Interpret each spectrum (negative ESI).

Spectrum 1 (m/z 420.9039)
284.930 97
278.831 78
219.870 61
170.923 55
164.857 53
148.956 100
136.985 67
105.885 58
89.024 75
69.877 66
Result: Likely inorganic or metal-containing ion. Estimated probability 0.65. The spectrum may be mixed. Elutes at 71 s. CE 35.

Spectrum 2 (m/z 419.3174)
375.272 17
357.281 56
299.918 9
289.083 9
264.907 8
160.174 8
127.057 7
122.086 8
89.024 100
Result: Ranked ion formulas (unconfirmed): C23H47O4S- 0.11. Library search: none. Elutes at 90 s. CE 35.

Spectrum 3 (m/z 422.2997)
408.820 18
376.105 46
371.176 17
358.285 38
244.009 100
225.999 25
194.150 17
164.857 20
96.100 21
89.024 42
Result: Mass differences fit CH2O2 + H2O to 358.285. Formula: undetermined. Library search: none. The spectrum may be mixed. Elutes at 90 s. CE 35.

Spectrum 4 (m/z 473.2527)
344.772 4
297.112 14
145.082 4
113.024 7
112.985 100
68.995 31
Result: Ranked ion formulas (unconfirmed): C29H36F3S- 0.22. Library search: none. Elutes at 92 s. CE 35.

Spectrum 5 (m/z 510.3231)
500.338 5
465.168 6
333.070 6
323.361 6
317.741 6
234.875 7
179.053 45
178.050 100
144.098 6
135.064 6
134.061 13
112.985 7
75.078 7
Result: Ranked ion formulas (unconfirmed): C28H48NO5S- 0.19. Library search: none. Elutes at 96 s. CE 35.

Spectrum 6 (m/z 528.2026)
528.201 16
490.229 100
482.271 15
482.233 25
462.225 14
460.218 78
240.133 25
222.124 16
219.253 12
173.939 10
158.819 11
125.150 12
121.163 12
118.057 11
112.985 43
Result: Ion formula probably C23H33ClN5O7-. The selected precursor is its M+2 isotope peak. Estimated probability 0.72. Elutes at 98 s. CE 35.

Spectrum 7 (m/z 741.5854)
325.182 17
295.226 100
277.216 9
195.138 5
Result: Ranked ion formulas (unconfirmed): C43H81O9- 0.51; C50H77O4- 0.16. Top candidate: [M-H]- of C43H82O9. If C43H81O9-: peaks explained: 295.226 C18H31O3-, 277.216 C18H29O2-, 195.138 C12H19O2-. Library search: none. Elutes at 115 s. CE 35.

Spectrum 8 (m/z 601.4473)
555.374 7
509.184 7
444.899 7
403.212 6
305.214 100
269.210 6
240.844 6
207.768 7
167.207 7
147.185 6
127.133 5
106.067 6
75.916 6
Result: Ranked ion formulas (unconfirmed): C37H61O6- 0.18. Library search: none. Elutes at 117 s. CE 35.

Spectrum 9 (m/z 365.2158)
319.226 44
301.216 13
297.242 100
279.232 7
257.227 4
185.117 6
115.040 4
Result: Ranked ion formulas (unconfirmed): C21H33O3S- 0.64. Top candidate: [M-H]- of C21H34O3S. If C21H33O3S-: fragments: 319.226 C20H31O3-, 301.216 C20H29O2-, 279.232 C18H31O2-, 257.227 C19H29-, 185.117 C10H17O3-, 115.040 C5H7O3-. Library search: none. The spectrum may be mixed. Elutes at 121 s. CE 35.

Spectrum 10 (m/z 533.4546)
397.234 24
279.231 100 C18H31O2-
260.872 18
253.216 46 C16H29O2-
127.166 9
108.054 10
101.082 11
82.083 11
80.087 9
Result: Composition C34H61O4-; not identified further. Likely class: Fatty Acyls. This scan alone may not settle the call. Estimated probability 0.92. Elutes at 153 s. CE 35.

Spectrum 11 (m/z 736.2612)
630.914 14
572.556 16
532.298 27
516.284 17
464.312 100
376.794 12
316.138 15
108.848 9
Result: Ranked ion formulas (unconfirmed): C31H46NO19- 0.16. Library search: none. Elutes at 185 s. CE 35.

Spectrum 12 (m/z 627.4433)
574.079 16
415.173 16
295.263 100 C19H35O2-
186.086 16
142.082 13
115.076 24 C6H11O2-
90.896 16
Result: Ion formula probably C36H64ClO6-. Another ion of the same compound would help confirm this. Estimated probability 0.64. Elutes at 190 s. CE 35.

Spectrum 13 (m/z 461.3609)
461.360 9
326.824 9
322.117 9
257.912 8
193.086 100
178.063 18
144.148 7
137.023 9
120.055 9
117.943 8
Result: Ranked ion formulas (unconfirmed): C29H49O4- 0.35; C24H49N2O6- 0.10. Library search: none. Elutes at 221 s. CE 35.

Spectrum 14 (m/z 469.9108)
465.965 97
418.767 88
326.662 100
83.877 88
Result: Likely inorganic or metal-containing ion. Estimated probability 0.65. Elutes at 249 s. CE 35.

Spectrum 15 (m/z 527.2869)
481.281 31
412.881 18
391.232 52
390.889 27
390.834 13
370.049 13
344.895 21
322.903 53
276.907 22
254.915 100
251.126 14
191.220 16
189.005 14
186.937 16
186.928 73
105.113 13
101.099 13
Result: Mass differences fit CH2O2 to 481.281. Formula: undetermined. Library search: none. The spectrum may be mixed. Elutes at 262 s. CE 35.

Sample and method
Source: Homo sapiens
Acquired on: Obitrap ID-X Tribrid
Material: tibial bone
Clinical group: deceased body donor
Method: HILIC, negative ESI, metabolomics
Time: 2-10 days (fresh, pre-placement)
Decomposition stage: Fresh
Study: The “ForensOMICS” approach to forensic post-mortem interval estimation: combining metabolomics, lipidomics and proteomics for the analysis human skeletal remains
